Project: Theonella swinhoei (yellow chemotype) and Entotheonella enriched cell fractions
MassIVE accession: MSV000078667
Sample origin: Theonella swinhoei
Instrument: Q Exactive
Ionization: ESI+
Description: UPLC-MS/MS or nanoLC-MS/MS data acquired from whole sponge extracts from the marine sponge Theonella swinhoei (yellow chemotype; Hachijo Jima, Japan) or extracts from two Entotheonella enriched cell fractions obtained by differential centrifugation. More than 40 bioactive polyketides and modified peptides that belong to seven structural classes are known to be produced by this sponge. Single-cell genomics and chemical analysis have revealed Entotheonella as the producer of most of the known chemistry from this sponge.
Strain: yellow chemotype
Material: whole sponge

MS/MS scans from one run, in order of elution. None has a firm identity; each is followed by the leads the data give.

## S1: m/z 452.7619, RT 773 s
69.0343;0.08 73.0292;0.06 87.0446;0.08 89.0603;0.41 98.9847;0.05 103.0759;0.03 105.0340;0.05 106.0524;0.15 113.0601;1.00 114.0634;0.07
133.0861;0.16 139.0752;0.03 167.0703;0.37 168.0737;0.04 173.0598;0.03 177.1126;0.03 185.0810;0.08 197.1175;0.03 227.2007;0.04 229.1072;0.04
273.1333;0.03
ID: By mass alone: 113.0601 C6H9O2+, 89.0603 C4H9O2+, 87.0446 C4H7O2+, 73.0292 C3H5O2+, 69.0343 C4H5O+. Often a marker: 89.0603 (polyethylene glycol unit); isomers are possible.

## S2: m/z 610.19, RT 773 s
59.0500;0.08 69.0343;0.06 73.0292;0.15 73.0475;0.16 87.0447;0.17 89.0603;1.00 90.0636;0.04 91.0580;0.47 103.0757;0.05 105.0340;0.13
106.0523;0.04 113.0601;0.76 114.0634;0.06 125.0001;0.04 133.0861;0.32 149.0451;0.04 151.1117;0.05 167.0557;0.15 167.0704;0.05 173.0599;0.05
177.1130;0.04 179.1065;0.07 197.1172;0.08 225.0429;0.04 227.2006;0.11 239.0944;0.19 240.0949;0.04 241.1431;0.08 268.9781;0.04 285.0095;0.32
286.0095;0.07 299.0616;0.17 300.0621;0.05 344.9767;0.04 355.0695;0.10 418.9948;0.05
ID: By mass alone: 113.0601 C6H9O2+, 89.0603 C4H9O2+, 87.0447 C4H7O2+, 73.0292 C3H5O2+, 69.0343 C4H5O+, 59.0500 C3H7O+. Often a marker: 89.0603 (polyethylene glycol unit); isomers are possible.

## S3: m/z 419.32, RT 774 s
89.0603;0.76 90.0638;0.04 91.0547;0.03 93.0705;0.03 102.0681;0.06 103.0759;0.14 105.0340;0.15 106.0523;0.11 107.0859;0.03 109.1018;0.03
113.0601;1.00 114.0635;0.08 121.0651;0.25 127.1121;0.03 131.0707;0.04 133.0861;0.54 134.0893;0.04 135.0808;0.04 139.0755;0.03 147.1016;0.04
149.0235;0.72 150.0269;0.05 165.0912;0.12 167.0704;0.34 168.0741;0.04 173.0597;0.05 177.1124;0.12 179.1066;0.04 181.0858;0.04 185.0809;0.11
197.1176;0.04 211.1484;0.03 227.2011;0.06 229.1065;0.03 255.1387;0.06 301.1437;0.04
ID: By mass alone: 121.0651 C8H9O+, 113.0601 C6H9O2+, 103.0759 C5H11O2+, 89.0603 C4H9O2+. Often a marker: 89.0603 (polyethylene glycol unit); isomers are possible.

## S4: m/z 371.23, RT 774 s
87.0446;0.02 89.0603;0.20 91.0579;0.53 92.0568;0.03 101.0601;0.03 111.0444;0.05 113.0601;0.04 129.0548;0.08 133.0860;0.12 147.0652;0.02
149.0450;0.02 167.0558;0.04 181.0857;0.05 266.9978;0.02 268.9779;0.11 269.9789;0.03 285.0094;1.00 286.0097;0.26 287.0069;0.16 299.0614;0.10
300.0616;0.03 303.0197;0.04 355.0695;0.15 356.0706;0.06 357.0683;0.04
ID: Likely siloxane background ion.

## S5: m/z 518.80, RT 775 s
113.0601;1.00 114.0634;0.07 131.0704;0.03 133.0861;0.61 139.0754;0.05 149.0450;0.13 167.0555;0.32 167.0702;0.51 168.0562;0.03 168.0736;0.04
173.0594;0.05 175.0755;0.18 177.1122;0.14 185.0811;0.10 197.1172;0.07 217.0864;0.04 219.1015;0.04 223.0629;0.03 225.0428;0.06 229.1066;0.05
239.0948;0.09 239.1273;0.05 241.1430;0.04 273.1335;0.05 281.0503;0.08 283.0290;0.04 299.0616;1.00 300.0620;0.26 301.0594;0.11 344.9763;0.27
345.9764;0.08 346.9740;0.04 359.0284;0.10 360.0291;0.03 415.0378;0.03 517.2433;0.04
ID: By mass alone: 149.0450 C5H9O5+, 113.0601 C6H9O2+.

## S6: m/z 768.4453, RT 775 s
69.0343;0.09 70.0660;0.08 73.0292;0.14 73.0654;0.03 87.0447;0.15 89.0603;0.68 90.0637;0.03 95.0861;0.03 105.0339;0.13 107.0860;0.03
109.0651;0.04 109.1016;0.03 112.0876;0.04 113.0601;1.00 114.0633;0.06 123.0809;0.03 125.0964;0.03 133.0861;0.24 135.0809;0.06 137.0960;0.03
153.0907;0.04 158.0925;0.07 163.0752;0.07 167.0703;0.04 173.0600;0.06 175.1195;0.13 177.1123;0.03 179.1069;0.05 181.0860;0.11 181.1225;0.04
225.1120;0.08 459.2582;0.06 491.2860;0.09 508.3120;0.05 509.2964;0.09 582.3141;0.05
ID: By mass alone: 135.0809 C9H11O+, 113.0601 C6H9O2+, 89.0603 C4H9O2+, 87.0447 C4H7O2+, 73.0292 C3H5O2+, 70.0660 C4H8N+, 69.0343 C4H5O+. Often a marker: 89.0603 (polyethylene glycol unit); isomers are possible.

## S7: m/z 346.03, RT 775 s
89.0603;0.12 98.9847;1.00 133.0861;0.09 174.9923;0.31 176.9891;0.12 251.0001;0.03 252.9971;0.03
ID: By mass alone: 89.0603 C4H9O2+.

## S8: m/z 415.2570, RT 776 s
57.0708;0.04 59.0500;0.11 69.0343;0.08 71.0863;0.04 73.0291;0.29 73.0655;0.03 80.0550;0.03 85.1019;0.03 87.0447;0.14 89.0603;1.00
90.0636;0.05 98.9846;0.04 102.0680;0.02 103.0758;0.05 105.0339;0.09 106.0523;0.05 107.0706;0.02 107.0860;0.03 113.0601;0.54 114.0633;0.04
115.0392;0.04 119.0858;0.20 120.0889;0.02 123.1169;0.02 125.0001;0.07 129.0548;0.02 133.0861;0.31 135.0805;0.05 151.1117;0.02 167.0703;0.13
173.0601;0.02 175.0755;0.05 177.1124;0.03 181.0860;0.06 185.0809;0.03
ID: By mass alone: 119.0858 C9H11+, 113.0601 C6H9O2+, 89.0603 C4H9O2+, 87.0447 C4H7O2+, 73.0291 C3H5O2+, 69.0343 C4H5O+, 59.0500 C3H7O+. Often a marker: 89.0603 (polyethylene glycol unit); isomers are possible.

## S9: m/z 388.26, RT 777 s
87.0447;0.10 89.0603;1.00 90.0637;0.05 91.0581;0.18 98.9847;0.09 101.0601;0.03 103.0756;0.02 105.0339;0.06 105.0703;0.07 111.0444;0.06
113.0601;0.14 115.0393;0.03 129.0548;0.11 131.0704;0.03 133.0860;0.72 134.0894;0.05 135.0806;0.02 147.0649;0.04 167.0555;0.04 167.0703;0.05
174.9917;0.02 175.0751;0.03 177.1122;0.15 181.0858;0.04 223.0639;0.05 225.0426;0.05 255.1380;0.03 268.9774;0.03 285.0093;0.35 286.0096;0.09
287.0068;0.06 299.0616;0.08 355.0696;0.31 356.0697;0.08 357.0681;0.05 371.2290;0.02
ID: By mass alone: 129.0548 C6H9O3+, 113.0601 C6H9O2+, 111.0444 C6H7O2+, 105.0703 C8H9+, 89.0603 C4H9O2+, 87.0447 C4H7O2+. Often a marker: 89.0603 (polyethylene glycol unit); isomers are possible.

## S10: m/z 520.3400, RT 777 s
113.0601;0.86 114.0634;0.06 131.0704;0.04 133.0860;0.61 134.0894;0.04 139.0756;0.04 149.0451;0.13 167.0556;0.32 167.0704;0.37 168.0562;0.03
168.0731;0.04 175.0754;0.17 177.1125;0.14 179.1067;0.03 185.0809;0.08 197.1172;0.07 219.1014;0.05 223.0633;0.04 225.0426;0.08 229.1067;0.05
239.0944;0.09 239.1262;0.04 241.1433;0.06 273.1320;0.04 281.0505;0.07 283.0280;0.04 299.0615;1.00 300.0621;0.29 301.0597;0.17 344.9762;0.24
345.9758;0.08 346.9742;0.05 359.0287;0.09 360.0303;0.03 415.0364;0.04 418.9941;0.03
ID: Likely siloxane background ion. A better scan would help confirm this.

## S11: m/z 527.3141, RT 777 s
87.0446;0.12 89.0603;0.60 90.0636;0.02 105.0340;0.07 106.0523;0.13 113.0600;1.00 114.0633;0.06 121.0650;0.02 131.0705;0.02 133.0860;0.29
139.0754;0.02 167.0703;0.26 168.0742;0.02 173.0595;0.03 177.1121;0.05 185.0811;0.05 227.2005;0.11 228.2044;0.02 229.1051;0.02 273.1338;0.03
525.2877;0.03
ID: By mass alone: 113.0600 C6H9O2+, 89.0603 C4H9O2+, 87.0446 C4H7O2+. Often a marker: 89.0603 (polyethylene glycol unit); isomers are possible.

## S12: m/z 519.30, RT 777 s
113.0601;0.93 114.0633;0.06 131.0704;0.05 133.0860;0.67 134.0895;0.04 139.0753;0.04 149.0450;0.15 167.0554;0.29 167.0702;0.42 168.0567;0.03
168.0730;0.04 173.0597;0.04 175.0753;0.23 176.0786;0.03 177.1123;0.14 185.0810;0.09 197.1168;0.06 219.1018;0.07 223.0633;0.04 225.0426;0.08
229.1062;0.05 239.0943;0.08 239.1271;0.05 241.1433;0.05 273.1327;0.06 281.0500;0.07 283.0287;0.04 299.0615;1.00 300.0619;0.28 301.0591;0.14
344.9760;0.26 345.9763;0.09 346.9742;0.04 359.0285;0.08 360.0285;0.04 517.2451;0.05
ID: By mass alone: 149.0450 C5H9O5+, 113.0601 C6H9O2+.

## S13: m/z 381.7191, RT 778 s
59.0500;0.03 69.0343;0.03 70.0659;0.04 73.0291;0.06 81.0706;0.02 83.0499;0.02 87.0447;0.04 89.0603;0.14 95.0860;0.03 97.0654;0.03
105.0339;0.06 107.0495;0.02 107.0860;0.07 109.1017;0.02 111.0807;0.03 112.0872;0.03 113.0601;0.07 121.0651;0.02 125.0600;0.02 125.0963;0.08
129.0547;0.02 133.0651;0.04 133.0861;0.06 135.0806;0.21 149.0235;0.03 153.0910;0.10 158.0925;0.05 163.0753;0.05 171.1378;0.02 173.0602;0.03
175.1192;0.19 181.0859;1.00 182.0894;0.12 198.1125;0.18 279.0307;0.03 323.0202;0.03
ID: By mass alone: 125.0963 C8H13O+, 113.0601 C6H9O2+, 107.0860 C8H11+, 89.0603 C4H9O2+, 73.0291 C3H5O2+.

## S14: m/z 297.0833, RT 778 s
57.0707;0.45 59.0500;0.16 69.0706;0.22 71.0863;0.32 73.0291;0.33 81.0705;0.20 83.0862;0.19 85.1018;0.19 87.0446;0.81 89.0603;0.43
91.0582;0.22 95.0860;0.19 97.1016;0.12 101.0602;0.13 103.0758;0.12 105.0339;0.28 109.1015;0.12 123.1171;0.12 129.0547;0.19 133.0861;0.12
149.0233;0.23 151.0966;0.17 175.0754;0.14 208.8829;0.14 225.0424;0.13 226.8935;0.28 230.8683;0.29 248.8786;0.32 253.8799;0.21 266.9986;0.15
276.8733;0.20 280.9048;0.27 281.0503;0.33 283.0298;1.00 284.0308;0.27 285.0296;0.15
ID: By mass alone: 103.0758 C5H11O2+, 101.0602 C5H9O2+, 95.0860 C7H11+, 89.0603 C4H9O2+, 87.0446 C4H7O2+, 85.1018 C6H13+, 83.0862 C6H11+, 81.0705 C6H9+, 73.0291 C3H5O2+, 71.0863 C5H11+, 69.0706 C5H9+, 59.0500 C3H7O+. Often a marker: 89.0603 (polyethylene glycol unit); isomers are possible.

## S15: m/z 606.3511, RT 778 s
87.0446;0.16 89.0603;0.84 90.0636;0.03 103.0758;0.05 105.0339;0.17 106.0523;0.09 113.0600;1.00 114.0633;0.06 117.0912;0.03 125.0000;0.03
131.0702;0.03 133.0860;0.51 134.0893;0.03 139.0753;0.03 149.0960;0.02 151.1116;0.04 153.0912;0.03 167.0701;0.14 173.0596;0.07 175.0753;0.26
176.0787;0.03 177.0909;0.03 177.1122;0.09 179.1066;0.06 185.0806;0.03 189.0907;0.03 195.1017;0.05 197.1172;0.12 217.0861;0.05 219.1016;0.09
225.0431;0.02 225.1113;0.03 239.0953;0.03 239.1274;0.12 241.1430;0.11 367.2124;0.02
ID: By mass alone: 113.0600 C6H9O2+, 89.0603 C4H9O2+, 87.0446 C4H7O2+. Often a marker: 89.0603 (polyethylene glycol unit); isomers are possible.

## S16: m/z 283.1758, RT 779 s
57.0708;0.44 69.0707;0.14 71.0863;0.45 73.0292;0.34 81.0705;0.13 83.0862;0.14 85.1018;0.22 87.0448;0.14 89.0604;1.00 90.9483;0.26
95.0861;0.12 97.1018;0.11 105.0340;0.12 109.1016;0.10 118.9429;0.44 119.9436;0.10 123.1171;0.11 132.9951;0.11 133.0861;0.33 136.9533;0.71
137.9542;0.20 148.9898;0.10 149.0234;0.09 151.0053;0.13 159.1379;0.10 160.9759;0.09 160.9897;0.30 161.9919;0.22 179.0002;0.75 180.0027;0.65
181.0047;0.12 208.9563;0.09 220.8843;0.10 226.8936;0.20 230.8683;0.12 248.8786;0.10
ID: By mass alone: 89.0604 C4H9O2+, 85.1018 C6H13+, 83.0862 C6H11+, 81.0705 C6H9+, 73.0292 C3H5O2+, 71.0863 C5H11+, 69.0707 C5H9+. Often a marker: 89.0604 (polyethylene glycol unit); isomers are possible.
